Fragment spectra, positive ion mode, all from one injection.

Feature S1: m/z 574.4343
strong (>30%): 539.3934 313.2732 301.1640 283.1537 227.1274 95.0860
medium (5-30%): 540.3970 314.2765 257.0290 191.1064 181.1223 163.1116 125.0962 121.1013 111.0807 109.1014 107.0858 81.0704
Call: By mass alone: 163.1116 C11H15O+, 111.0807 C7H11O+, 109.1014 C8H13+, 107.0858 C8H11+, 95.0860 C7H11+, 81.0704 C6H9+. Formula: undetermined. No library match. Observed at 350 s.

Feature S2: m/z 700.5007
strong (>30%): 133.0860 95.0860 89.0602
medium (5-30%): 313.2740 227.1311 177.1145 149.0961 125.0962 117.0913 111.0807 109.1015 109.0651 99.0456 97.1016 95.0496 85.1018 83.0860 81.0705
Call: Best ion formula, uncertain: C38H70NO10+. This scan alone may not settle the call. Observed at 357 s.
Peak assignments: 81.0705 C6H9+; 83.0860 C6H11+; 85.1018 C6H13+; 95.0496 C6H7O+; 95.0860 C7H11+; 97.1016 C7H13+; 109.0651 C7H9O+; 109.1015 C8H13+; 111.0807 C7H11O+; 117.0913 C6H13O2+; 227.1311 C15H17NO+•; 313.2740 C19H37O3+

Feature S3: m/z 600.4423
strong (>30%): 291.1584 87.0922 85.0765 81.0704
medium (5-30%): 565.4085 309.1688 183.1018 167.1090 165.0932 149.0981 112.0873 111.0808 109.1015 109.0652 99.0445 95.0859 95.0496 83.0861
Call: By mass alone: 112.0873 C5H10N3+, 111.0808 C7H11O+, 109.1015 C8H13+, 109.0652 C7H9O+, 99.0445 C5H7O2+, 95.0859 C7H11+, 95.0496 C6H7O+, 87.0922 C4H11N2+, 85.0765 C4H9N2+, 83.0861 C6H11+, 81.0704 C6H9+. Formula: undetermined. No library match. Observed at 360 s.

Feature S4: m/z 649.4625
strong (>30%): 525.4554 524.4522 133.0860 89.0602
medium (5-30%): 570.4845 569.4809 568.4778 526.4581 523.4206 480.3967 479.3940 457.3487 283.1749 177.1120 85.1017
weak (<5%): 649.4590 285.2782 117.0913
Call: By mass alone: 89.0602 C4H9O2+, 85.1017 C6H13+. Formula: undetermined. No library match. Observed at 363 s.

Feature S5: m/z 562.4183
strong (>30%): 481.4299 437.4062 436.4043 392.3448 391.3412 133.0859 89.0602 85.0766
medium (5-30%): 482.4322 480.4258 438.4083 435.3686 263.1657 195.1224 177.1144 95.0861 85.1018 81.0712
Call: By mass alone: 95.0861 C7H11+, 89.0602 C4H9O2+, 85.0766 C4H9N2+. Formula: undetermined. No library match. Observed at 363 s.

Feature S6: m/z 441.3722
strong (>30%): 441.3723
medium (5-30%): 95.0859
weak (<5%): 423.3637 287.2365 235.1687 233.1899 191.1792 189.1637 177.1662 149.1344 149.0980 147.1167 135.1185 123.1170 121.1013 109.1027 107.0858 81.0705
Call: [M+H]+ of C30H48O2; probably 11-oxo-alpha-amyrin, CC1CCC2(C)CCC3(C)C(=CC(=O)C4C5(C)CCC(O)C(C)(C)C5CCC43C)C2C1C or a near isomer. Observed at 367 s.
Peak assignments: 81.0705 C6H9+; 95.0859 C7H11+; 107.0858 C8H11+; 123.1170 C9H15+; 147.1167 C11H15+; 189.1637 C14H21+; 191.1792 C14H23+; 233.1899 C16H25O+; 235.1687 C15H23O2+; 287.2365 C20H31O+ (C10H18O lost); 423.3637 C30H47O+ (H2O lost); 441.3723 C30H49O2+ (precursor)
Chance of each structure for C30H48O2 [M+H]+: 11-oxo-beta-amyrin, CC1(C)CCC2(C)CCC3(C)C(=CC(=O)C4C5(C)CCC(O)C(C)(C)C5CCC43C)C2C1 (0.28); 11-oxo-alpha-amyrin, CC1CCC2(C)CCC3(C)C(=CC(=O)C4C5(C)CCC(O)C(C)(C)C5CCC43C)C2C1C (0.17); not listed (0.55)

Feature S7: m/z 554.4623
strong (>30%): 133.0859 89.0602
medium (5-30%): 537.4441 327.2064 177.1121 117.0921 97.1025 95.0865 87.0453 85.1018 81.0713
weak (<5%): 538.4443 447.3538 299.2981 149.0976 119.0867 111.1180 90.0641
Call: C29H64NO8+; most likely C29H60O8 as [M+NH4]+. No structure assigned. This scan alone may not settle the call. Observed at 382 s.
Peak assignments: 85.1018 C6H13+; 95.0865 C7H11+
Chance of each structure for C29H60O8 [M+NH4]+: CCCCCCCCCCCCOCCOCCOCCOCCOCCOCCOCCOC(C)C (0.27); CCCCCCCCCCCCOCCOCCOCCOCCOCCOCCOCCOCCC (in silico) (0.05); not listed (0.68)

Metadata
Listed for the study as a whole: Homo sapiens, environmental samples
Mass spectrometer: Orbitrap (Q-Exactive)
Preparation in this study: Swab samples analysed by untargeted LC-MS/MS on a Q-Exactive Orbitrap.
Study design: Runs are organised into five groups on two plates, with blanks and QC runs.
This injection: material: swab
MassIVE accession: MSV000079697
